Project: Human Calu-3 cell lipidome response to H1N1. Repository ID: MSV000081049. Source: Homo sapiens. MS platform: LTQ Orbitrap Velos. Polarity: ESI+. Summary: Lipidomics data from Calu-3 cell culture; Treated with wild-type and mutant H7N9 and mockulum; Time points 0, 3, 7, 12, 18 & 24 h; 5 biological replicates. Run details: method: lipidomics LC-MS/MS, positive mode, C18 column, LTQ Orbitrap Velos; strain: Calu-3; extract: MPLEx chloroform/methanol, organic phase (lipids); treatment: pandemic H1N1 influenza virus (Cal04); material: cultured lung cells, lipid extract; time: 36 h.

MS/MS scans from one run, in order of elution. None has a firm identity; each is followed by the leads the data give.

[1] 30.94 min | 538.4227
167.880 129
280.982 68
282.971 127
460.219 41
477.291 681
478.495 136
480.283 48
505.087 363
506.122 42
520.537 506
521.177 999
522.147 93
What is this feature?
Ion formula C28H61NO6P+; adduct and structure open. A better scan would help confirm this. Much of the strong signal is not assigned to this ion.

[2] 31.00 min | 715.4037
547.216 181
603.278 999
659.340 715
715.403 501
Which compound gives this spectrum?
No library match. Ranked ion formulas (unconfirmed): C40H59O11+ 0.51. Top candidate: [M+H]+ of C40H58O11. Assuming C40H59O11+: main product ions: 659.340 C36H51O11+, 603.278 C32H43O11+, 547.216 C28H35O11+. Losses from the precursor: C4H8 to 659.340.

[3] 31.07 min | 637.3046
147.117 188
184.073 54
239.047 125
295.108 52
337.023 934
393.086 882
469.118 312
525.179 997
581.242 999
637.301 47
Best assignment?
C33H51O8P2+; most likely C33H50O8P2 as [M+H]+. No structure assigned. Class: Organic phosphoric acids and derivatives. (p = 0.76).
Fragment ions: 147.117: C11H15+ | 239.047: C11H12O4P+ | 337.023: C11H15O8P2+ | 393.086: C15H23O8P2+ | 469.118: C21H27O8P2+ | 525.179: C25H35O8P2+ | 581.242: C29H43O8P2+ | 637.301: precursor
Possible structures for C33H50O8P2 [M+H]+ (probability): CC(C)(C)c1ccc(OP2(=O)OCC3(CO2)COP(=O)(Oc2ccc(C(C)(C)C)cc2C(C)(C)C)OC3)c(C(C)(C)C)c1, p=38% | not listed, p=62%

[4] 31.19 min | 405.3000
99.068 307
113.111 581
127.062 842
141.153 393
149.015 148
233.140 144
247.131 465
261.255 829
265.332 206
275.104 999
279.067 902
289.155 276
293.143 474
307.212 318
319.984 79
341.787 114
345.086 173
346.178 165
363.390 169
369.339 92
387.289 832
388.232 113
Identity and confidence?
Tentative composition C25H41O4+. A better scan would help confirm this. Much of the strong signal is not assigned to this ion.

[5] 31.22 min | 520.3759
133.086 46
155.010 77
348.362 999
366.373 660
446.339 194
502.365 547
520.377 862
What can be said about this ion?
Likely the lipid LPC O-19:2 (C27H54NO6P, [M+H]+). (p = 0.81).
Fragment ions: 155.010: C3H8O5P+ | 348.362: C24H46N+ | 366.373: C24H48NO+ | 446.339: C24H49NO4P+ | 502.365: C27H53NO5P+ | 520.377: precursor

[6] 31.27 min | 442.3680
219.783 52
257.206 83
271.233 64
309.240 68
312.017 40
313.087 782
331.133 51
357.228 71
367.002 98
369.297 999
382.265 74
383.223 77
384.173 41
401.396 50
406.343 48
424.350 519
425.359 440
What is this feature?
Tentative composition C29H48NO2+. A better scan would help confirm this. Much of the strong signal is not assigned to this ion.

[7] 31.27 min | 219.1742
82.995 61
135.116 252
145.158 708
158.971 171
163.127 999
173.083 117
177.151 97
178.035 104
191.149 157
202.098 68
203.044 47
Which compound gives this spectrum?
Tentative composition C15H23O+. A better scan would help confirm this. Much of the strong signal is not assigned to this ion.

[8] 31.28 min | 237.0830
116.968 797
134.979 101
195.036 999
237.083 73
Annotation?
Reads as calcium adduct ion (CaC8H21O3S+). (p = 0.93)

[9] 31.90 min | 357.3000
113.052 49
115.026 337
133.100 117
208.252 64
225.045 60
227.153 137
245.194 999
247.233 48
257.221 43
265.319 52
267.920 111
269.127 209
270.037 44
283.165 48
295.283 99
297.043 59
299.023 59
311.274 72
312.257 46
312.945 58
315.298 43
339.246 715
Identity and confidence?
Ion formula C21H41O4+; adduct and structure open. A better scan would help confirm this.

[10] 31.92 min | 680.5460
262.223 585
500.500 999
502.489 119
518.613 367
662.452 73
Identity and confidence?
Ion formula C40H74NO7+; adduct and structure open. A better scan would help confirm this.

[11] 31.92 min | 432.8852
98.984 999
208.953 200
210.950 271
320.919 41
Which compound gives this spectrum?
Reads as inorganic or metal-containing ion. (p = 0.80)

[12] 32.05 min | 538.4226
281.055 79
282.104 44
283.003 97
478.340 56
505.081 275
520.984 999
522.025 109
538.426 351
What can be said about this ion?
Ion formula C28H61NO6P+; adduct and structure open. A better scan would help confirm this. Much of the strong signal is not assigned to this ion.

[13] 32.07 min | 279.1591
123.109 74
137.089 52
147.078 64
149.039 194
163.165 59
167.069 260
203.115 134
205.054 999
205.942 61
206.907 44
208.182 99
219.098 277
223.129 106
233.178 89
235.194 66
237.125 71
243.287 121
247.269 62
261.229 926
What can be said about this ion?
Ion formula C16H23O4+; adduct and structure open. A better scan would help confirm this. Much of the strong signal is not assigned to this ion.

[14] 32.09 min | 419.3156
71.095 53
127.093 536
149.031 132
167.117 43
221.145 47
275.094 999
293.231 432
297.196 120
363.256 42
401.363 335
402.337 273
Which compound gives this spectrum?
Tentative composition C26H43O4+. A better scan would help confirm this. Much of the strong signal is not assigned to this ion.

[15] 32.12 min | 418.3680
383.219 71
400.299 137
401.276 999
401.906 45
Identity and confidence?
Tentative composition C27H48NO2+. Much of the strong signal is not assigned to this ion.

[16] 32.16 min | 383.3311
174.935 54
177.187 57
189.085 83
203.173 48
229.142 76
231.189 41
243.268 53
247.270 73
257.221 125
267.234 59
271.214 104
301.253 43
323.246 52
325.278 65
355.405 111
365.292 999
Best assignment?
Ion formula C27H43O+; adduct and structure open. A better scan would help confirm this. Much of the strong signal is not assigned to this ion.

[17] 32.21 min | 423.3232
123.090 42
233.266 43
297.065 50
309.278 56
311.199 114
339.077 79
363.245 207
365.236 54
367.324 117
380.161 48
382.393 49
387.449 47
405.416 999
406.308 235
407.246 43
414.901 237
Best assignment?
Ion formula C27H44NaO2+; adduct and structure open. This ion alone may not settle the call.

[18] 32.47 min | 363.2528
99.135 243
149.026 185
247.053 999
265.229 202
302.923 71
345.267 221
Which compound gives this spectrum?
Tentative composition C22H35O4+. A better scan would help confirm this. Much of the strong signal is not assigned to this ion.

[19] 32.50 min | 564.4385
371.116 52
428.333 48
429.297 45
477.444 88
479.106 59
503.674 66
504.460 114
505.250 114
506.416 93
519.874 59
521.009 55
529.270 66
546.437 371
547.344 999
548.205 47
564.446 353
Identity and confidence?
Ion formula C30H63NO6P+; adduct and structure open. A better scan would help confirm this. Much of the strong signal is not assigned to this ion.

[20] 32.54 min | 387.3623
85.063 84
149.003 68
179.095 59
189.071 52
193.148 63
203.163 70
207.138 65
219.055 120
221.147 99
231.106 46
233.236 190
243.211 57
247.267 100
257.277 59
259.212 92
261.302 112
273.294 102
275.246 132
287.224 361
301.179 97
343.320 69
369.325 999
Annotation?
Ion formula C27H47O+; adduct and structure open. A better scan would help confirm this. Much of the strong signal is not assigned to this ion.

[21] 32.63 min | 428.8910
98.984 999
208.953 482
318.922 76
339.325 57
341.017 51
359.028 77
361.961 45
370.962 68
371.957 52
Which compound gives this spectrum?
Likely Tris(1,3-dichloro-2-propyl) phosphate, O=P(OC(CCl)CCl)(OC(CCl)CCl)OC(CCl)CCl or a close isomer (C9H15Cl6O4P, [M+H]+). (p = 0.77).
Fragment ions: 208.953: C3H8Cl2O4P+
Possible structures for C9H15Cl6O4P [M+H]+ (probability): Tris(1,3-dichloro-2-propyl) phosphate, O=P(OC(CCl)CCl)(OC(CCl)CCl)OC(CCl)CCl, p=40% | not listed, p=60%

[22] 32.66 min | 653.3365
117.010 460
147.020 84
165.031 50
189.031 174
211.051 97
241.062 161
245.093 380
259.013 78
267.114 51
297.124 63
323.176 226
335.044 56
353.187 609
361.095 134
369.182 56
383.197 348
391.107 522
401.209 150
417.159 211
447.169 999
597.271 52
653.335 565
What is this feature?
Tentative composition C34H55O8P2+. (p = 0.57).
Fragment ions: 147.020: C5H8O3P+ | 165.031: C5H10O4P+ | 189.031: C7H10O4P+ | 211.051: C10H12O3P+ | 241.062: C11H14O4P+ | 245.093: C11H18O4P+ | 259.013: C6H13O7P2+ | 267.114: C14H20O3P+ | 297.124: C15H22O4P+ | 323.176: C18H28O3P+ | 335.044: C12H17O7P2+ | 353.187: C19H30O4P+ | 361.095: C15H23O6P2+ | 369.182: C19H30O5P+ | 383.197: C20H32O5P+ | 391.107: C16H25O7P2+ | 417.159: C19H31O6P2+ | 447.169: C20H33O7P2+ | 597.271: C30H47O8P2+ | 653.335: precursor
